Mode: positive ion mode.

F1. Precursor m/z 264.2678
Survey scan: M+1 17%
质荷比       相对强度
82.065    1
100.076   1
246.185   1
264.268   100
Best ion formula, uncertain: C18H34N+. Possibly formed in the source. tR 14.0 min. Collision energy 25.

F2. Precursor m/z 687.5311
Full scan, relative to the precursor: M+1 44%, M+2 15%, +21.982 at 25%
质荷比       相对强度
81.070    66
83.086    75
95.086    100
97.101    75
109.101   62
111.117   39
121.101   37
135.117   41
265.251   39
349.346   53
Best ion formula, uncertain: C41H76KO5+. tR 14.0 min. Collision energy 25.
Peak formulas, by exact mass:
- 81.070 C6H9+
- 83.086 C6H11+
- 95.086 C7H11+
- 97.101 C7H13+
- 109.101 C8H13+
- 111.117 C8H15+
- 121.101 C9H13+
- 135.117 C10H15+
- 349.346 C24H45O+

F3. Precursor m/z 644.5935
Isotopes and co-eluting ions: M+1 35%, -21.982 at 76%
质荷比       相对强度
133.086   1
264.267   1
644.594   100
Composition C40H79NNaO3+; not identified further. This ion alone may not settle the call. tR 14.0 min. Collision energy 25.

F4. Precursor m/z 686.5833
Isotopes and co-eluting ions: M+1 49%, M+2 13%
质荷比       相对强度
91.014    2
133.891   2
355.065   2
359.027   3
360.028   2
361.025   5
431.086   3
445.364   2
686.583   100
Composition C42H81KNO3+; not identified further. This ion alone may not settle the call. tR 14.0 min. Collision energy 25.

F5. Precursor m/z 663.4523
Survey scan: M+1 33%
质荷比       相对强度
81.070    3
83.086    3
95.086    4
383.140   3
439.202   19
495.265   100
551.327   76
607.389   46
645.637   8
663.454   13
Composition C42H64O4P+; not identified further. tR 14.1 min. Collision energy 25.

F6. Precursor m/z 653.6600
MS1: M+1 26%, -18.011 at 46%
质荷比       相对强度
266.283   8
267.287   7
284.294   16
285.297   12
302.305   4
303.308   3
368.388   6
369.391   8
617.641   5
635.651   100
Composition C42H86NO3+; not identified further. The selected precursor is its M+1 isotope peak. tR 14.1 min. Collision energy 25.

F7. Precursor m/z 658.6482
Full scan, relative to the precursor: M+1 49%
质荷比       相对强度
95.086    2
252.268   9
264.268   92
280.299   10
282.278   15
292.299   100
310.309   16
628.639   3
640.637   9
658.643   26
Composition C44H84NO2+; not identified further. Class: Sphingolipids. Estimated probability 1.00. tR 14.1 min. Collision energy 25.
Peak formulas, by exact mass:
- 252.268 C17H34N+
- 264.268 C18H34N+
- 280.299 C19H38N+
- 282.278 C18H36NO+
- 658.643 precursor

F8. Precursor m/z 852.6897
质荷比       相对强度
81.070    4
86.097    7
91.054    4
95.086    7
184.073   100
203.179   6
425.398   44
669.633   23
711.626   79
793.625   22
Fragments with one fitting formula: 95.086 C7H11+, 86.097 C5H12N+. No formula scored well. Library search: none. The spectrum may be mixed. tR 14.1 min. Collision energy 25.

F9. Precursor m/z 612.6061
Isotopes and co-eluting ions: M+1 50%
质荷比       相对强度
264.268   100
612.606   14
Composition C42H78NO+; not identified further. This ion alone may not settle the call. tR 14.1 min. Collision energy 25.

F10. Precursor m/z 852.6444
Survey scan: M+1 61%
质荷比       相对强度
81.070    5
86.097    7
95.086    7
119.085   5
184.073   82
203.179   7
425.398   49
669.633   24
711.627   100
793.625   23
Composition C49H91NO8P+; not identified further. tR 14.1 min. Collision energy 25.

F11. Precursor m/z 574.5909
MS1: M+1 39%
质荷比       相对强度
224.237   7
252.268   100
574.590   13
A weak lead: Cer 39:0;O2, C39H79NO3, [M+H-2H2O]+. This ion alone may not settle the call. Estimated probability 0.51. tR 14.1 min. Collision energy 25.
Peak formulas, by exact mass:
- 224.237 C15H30N+
- 252.268 C17H34N+
- 574.590 precursor

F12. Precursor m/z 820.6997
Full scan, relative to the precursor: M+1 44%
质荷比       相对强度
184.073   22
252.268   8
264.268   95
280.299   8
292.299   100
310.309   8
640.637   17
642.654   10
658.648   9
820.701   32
Composition C50H94NO7+; not identified further. Class: Sphingolipids. Estimated probability 0.99. tR 14.1 min. Collision energy 25.
Peak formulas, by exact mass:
- 184.073 C9H12O4+•
- 252.268 C17H34N+
- 264.268 C18H34N+
- 280.299 C19H38N+
- 642.654 C44H84NO+
- 820.701 precursor

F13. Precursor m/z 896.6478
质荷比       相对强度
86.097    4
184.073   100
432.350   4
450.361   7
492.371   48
Probably PC 41:1, C49H96NO8P, as [M+K]+. This ion alone may not settle the call. Estimated probability 0.78. The spectrum may be mixed. tR 14.2 min. Collision energy 25.

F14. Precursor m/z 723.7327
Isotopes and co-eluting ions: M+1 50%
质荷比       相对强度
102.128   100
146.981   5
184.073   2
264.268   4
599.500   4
Fragments with one fitting formula: 102.128 C6H16N+. Ranked ion formulas (unconfirmed): C46H95N2O3+ (score 0.85, explains 60%). The first would be C46H94N2O3 as [M+H]+. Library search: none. tR 14.2 min. Collision energy 25.

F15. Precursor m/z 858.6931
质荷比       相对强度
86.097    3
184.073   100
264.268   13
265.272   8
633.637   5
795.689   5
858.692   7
Probably PC 41:1, C49H96NO8P, as [M+H]+. Estimated probability 0.86. The spectrum may be mixed. tR 14.2 min. Collision energy 25.
Peak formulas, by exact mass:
- 184.073 C5H15NO4P+
- 264.268 C18H34N+
- 858.692 precursor

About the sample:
Species: Homo sapiens
Mass spectrometer: ABI Sciex 6600 TripleTOF
This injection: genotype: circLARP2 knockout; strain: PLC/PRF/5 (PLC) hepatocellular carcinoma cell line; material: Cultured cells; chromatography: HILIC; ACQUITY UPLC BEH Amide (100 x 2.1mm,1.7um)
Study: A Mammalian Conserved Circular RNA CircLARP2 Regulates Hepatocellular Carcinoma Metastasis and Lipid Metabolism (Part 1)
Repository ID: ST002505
